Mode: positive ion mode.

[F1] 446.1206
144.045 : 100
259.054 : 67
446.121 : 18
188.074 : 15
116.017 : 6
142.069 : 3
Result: Candidate ion formulas, none certain: C21H24N3O4S2+ (score 0.52, explains 96%). The first would be C21H23N3O4S2 as [M+H]+. If C21H24N3O4S2+: fragment formulas: 259.054 C13H11N2O2S+, 188.074 C8H14NO2S+, 144.045 C9H6NO+, 116.017 C4H6NOS+. RT 6.7 min.

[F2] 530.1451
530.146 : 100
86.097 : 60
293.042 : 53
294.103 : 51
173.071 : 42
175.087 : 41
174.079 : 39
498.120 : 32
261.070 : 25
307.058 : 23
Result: Losses from the precursor: CH4O to 498.120. Low-mass fragments fit 86.097 C5H12N+. Commonly read as 86.097 (leucine or isoleucine immonium), though other structures fit. Candidate ion formulas, none certain: C21H28N3O11S+ (score 0.50, explains 95%). RT 5.3 min.

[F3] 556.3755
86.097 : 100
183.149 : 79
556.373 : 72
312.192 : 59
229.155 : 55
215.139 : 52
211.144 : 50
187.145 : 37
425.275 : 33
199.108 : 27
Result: Low-mass fragments fit 86.097 C5H12N+. Commonly read as 86.097 (leucine or isoleucine immonium), though other structures fit. Candidate ion formulas, none certain: C32H50N3O5+ (score 0.36, explains 86%). RT 5.1 min.

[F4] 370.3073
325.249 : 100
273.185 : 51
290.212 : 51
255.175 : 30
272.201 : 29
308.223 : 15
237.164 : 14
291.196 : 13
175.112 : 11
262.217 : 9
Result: Losses from the precursor: C2H7N to 325.249. RT 6.3 min.

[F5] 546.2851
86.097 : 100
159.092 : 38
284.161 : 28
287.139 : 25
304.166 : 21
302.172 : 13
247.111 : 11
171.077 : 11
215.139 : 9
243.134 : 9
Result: Low-mass fragments fit 171.077 C7H11N2O3+, 159.092 C10H11N2+, 86.097 C5H12N+. Commonly read as 159.092 (tryptophan immonium), 86.097 (leucine or isoleucine immonium), though other structures fit. Candidate ion formulas, none certain: C25H44N3O8S+ (score 0.38, explains 100%). RT 5.0 min.

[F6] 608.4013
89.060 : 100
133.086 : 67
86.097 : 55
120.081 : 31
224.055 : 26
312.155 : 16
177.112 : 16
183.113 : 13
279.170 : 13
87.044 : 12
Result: Low-mass fragments fit 133.086 C6H13O3+, 120.081 C8H10N+, 89.060 C4H9O2+, 87.044 C4H7O2+, 86.097 C5H12N+. Commonly read as 133.086 (polyethylene glycol unit), 120.081 (phenylalanine immonium), 89.060 (polyethylene glycol unit), though other structures fit. RT 4.9 min.

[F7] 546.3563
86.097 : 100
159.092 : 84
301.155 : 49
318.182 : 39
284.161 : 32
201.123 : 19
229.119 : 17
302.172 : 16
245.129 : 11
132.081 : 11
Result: Low-mass fragments fit 159.092 C10H11N2+, 132.081 C9H10N+, 86.097 C5H12N+. Commonly read as 159.092 (tryptophan immonium), 86.097 (leucine or isoleucine immonium), though other structures fit. RT 5.0 min.

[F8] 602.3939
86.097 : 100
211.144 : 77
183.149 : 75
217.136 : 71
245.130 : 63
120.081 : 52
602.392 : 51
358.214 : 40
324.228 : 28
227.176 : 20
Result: Peaks explained: 211.144 C11H19N2O2+, 183.149 C10H19N2O+, 86.097 C5H12N+. Likely formula C32H51N5O6 ([M+H]+, ion C32H52N5O6+). (p = 0.88). RT 5.7 min.

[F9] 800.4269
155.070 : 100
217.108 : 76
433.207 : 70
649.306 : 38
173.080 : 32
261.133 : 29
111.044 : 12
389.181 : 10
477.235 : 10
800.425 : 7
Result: Low-mass fragments fit 155.070 C8H11O3+, 111.044 C6H7O2+. RT 6.7 min.

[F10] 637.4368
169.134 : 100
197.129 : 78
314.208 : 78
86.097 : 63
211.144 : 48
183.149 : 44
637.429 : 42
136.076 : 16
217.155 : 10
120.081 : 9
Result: Low-mass fragments fit 169.134 C9H17N2O+, 136.076 C8H10NO+, 120.081 C8H10N+, 86.097 C5H12N+. Commonly read as 136.076 (tyrosine immonium), 86.097 (leucine or isoleucine immonium), though other structures fit. RT 5.2 min.

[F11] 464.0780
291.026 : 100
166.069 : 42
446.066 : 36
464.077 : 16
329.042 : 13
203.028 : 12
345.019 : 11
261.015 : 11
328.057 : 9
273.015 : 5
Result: Losses from the precursor: H2O to 446.066. Fragment formulas: 291.026 C13H11N2O2S2+, 166.069 C9H12NS+. Best ion formula, uncertain: C20H22N3O4S3+. (p = 0.76). RT 6.9 min.

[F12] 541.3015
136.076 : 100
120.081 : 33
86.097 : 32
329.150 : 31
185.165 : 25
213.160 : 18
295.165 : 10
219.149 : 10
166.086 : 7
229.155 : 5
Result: Low-mass fragments fit 136.076 C8H10NO+, 120.081 C8H10N+, 86.097 C5H12N+. Commonly read as 136.076 (tyrosine immonium), 120.081 (phenylalanine immonium), 86.097 (leucine or isoleucine immonium), though other structures fit. RT 5.1 min.

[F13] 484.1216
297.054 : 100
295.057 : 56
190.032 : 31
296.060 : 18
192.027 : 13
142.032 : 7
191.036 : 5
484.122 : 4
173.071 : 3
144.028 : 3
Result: Candidate ion formulas, none certain: C20H26N3O7S2+ (score 0.09, explains 97%). RT 6.9 min.

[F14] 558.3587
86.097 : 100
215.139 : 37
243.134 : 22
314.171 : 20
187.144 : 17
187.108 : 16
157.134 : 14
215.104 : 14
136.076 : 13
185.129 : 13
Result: Low-mass fragments fit 157.134 C8H17N2O+, 136.076 C8H10NO+, 86.097 C5H12N+. Commonly read as 86.097 (leucine or isoleucine immonium), though other structures fit. RT 5.2 min.

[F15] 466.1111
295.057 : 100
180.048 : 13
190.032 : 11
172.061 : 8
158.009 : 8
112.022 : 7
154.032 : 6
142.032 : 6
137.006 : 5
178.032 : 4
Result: Candidate ion formulas, none certain: C20H24N3O6S2+ (score 0.53, explains 100%). The first would be C20H23N3O6S2 as [M+H]+. If C20H24N3O6S2+: main product ions: 295.057 C13H15N2O2S2+, 190.032 C10H8NOS+, 180.048 C9H10NOS+. RT 6.0 min.

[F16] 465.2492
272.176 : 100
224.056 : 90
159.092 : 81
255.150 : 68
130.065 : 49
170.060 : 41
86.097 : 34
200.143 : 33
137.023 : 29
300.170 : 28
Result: Best ion formula, uncertain: C26H33N4O4+. A better scan would help confirm this. (p = 0.69). RT 5.5 min.

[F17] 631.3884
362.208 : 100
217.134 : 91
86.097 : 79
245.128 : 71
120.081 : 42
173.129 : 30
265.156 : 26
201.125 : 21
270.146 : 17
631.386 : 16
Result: Low-mass fragments fit 173.129 C8H17N2O2+, 120.081 C8H10N+, 86.097 C5H12N+. Commonly read as 120.081 (phenylalanine immonium), 86.097 (leucine or isoleucine immonium), though other structures fit. RT 5.3 min.

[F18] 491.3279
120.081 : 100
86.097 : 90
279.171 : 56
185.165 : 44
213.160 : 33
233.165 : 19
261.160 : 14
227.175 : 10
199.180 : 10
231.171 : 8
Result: Candidate ion formulas, none certain: C31H43N2O3+ (score 0.51, explains 90%). The first would be C31H42N2O3 as [M+H]+. If C31H43N2O3+: peaks explained: 279.171 C15H23N2O3+, 233.165 C14H21N2O+, 213.160 C11H21N2O2+, 185.165 C10H21N2O+, 120.081 C8H10N+, 86.097 C5H12N+. RT 5.3 min.

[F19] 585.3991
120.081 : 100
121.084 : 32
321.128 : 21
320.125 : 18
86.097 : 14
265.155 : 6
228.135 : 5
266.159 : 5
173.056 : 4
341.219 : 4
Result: Likely formula C28H52N6O7 ([M+H]+, ion C28H53N6O7+). (p = 0.90). RT 5.3 min.

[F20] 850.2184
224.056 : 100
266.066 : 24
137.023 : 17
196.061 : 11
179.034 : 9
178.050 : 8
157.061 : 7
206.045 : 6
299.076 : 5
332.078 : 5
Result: Peaks explained: 266.066 C12H12NO6+, 224.056 C10H10NO5+, 196.061 C9H10NO4+, 137.023 C7H5O3+. Tentatively O=C(NC(COC(=O)C(COC(=O)C(CO)NC(=O)c1cccc(O)c1O)NC(=O)c1cccc(O)c1O)C(=O)O)c1cc(C2OC(CO)C(O)C(O)C2O)cc(O)c1O or a related isomer (C36H39N3O21, [M+H]+). (p = 0.52). RT 5.1 min.
Structure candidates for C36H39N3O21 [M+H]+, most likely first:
- 0.18 O=C(NC(COC(=O)C(COC(=O)C(CO)NC(=O)c1cccc(O)c1O)NC(=O)c1cccc(O)c1O)C(=O)O)c1cc(C2OC(CO)C(O)C(O)C2O)cc(O)c1O
- 0.82 other

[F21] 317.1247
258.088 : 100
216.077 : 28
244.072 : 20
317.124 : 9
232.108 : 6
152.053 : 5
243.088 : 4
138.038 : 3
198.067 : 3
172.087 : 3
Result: Peaks explained: 258.088 C13H12N3O3+, 244.072 C12H10N3O3+, 216.077 C11H10N3O2+. Likely formula C15H16N4O4 ([M+H]+, ion C15H17N4O4+). (p = 0.75). RT 6.6 min.

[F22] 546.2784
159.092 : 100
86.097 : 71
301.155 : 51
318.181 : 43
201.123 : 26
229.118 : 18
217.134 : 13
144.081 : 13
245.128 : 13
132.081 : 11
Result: Low-mass fragments fit 159.092 C10H11N2+, 144.081 C10H10N+, 132.081 C9H10N+, 86.097 C5H12N+. Commonly read as 159.092 (tryptophan immonium), 86.097 (leucine or isoleucine immonium), though other structures fit. RT 5.1 min.

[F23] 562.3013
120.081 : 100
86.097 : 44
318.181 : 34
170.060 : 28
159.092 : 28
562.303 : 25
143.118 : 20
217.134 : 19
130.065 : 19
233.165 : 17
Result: Low-mass fragments fit 159.092 C10H11N2+, 143.118 C7H15N2O+, 130.065 C9H8N+, 120.081 C8H10N+, 86.097 C5H12N+. Commonly read as 159.092 (tryptophan immonium), 130.065 (indole methylene), 120.081 (phenylalanine immonium), though other structures fit. RT 5.7 min.

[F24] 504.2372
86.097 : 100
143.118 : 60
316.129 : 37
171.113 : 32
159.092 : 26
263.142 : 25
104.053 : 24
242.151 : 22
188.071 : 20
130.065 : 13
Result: Low-mass fragments fit 171.113 C8H15N2O2+, 159.092 C10H11N2+, 143.118 C7H15N2O+, 130.065 C9H8N+, 86.097 C5H12N+. Commonly read as 159.092 (tryptophan immonium), 86.097 (leucine or isoleucine immonium), though other structures fit. Candidate ion formulas, none certain: C22H38N3O8S+ (score 0.12, explains 100%). RT 4.9 min.

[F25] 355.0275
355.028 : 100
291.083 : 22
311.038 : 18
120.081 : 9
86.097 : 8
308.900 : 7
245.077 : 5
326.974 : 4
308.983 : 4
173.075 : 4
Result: Losses from the precursor: CO2 to 311.038. Low-mass fragments fit 120.081 C8H10N+, 86.097 C5H12N+. Commonly read as 120.081 (phenylalanine immonium), 86.097 (leucine or isoleucine immonium), though other structures fit. Candidate ion formulas, none certain: C10H15N2O8S2+ (score 0.34, explains 67%). RT 4.8 min.

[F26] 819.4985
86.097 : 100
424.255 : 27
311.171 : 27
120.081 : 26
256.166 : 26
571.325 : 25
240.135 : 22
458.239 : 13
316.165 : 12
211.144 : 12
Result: Best ion formula, uncertain: C40H67N8O10+. (p = 0.65). RT 5.6 min.

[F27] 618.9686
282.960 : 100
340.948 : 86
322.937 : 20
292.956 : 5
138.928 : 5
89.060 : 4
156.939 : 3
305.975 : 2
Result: Reads as inorganic or metal-containing ion. (p = 0.80). RT 6.6 min.

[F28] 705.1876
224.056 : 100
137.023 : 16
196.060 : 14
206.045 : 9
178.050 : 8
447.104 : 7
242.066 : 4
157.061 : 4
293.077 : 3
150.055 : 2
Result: Fragments: 224.056 C10H10NO5+, 137.023 C7H5O3+. Tentatively apo-Enterobactin, O=C(NC(COC(=O)C(COC(=O)C(CO)NC(=O)c1cccc(O)c1O)NC(=O)c1cccc(O)c1O)C(=O)O)c1cccc(O)c1O (C30H29N3O16, [M+NH4]+). (p = 0.50). RT 5.9 min.
Structure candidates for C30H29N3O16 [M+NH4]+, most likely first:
- 0.50 apo-Enterobactin, O=C(NC(COC(=O)C(COC(=O)C(CO)NC(=O)c1cccc(O)c1O)NC(=O)c1cccc(O)c1O)C(=O)O)c1cccc(O)c1O
- 0.04 O=C(NC(CO)C(=O)OCC(NC(=O)c1cccc(O)c1O)C(=O)OC(=O)C(CO)NC(=O)c1cccc(O)c1O)c1cccc(O)c1O
- 0.46 other

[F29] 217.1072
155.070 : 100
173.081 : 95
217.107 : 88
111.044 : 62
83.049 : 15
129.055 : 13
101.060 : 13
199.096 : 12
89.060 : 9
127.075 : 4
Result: Losses from the precursor: H2O to 199.096. Peaks explained: 173.081 C8H13O4+, 155.070 C8H11O3+, 111.044 C6H7O2+. Tentatively Lactone G (AA-DEG), O=C1CCCCC(=O)OCCOCCO1 (C10H16O5, [M+H]+). (p = 0.63). RT 5.1 min.
Structure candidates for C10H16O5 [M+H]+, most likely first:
- 0.63 Lactone G (AA-DEG), O=C1CCCCC(=O)OCCOCCO1
- 0.37 other

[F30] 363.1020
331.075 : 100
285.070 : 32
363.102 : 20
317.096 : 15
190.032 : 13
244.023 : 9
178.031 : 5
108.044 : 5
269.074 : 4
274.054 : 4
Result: Losses from the precursor: CH4O to 331.075, CH2O2 to 317.096. Candidate ion formulas, none certain: C17H19N2O5S+ (score 0.58, explains 87%). The first would be C17H18N2O5S as [M+H]+. RT 5.7 min.

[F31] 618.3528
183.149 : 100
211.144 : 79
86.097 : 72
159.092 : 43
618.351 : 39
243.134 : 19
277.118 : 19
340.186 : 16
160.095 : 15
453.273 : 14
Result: Low-mass fragments fit 159.092 C10H11N2+, 86.097 C5H12N+. Commonly read as 159.092 (tryptophan immonium), 86.097 (leucine or isoleucine immonium), though other structures fit. RT 5.2 min.

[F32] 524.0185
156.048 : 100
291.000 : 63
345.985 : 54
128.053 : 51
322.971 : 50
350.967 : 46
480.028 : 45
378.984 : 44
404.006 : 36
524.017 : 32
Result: Losses from the precursor: CO2 to 480.028. Candidate ion formulas, none certain: C17H18NO14S2+ (score 0.24, explains 100%). RT 5.1 min.

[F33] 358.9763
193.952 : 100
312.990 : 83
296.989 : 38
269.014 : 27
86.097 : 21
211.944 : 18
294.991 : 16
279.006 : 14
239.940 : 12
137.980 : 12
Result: Low-mass fragments fit 86.097 C5H12N+. Commonly read as 86.097 (leucine or isoleucine immonium), though other structures fit. RT 5.6 min.

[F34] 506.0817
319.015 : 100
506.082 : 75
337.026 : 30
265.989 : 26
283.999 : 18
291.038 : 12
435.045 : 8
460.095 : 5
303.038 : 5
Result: Candidate ion formulas, none certain: C23H21N3NaO5S2+ (score 0.14, explains 100%). RT 5.8 min.

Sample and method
Species: Escherichia coli
Mass spectrometer: Q Exactive
Preparation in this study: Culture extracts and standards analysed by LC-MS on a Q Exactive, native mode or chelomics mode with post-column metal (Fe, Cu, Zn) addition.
Strain: Nissle
Treatment: domoic acid
Method: chelomics
Material: culture extract
Title: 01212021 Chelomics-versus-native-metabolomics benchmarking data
Tags: siderophore, benchmarking, metal-binding, domoic acid
MassIVE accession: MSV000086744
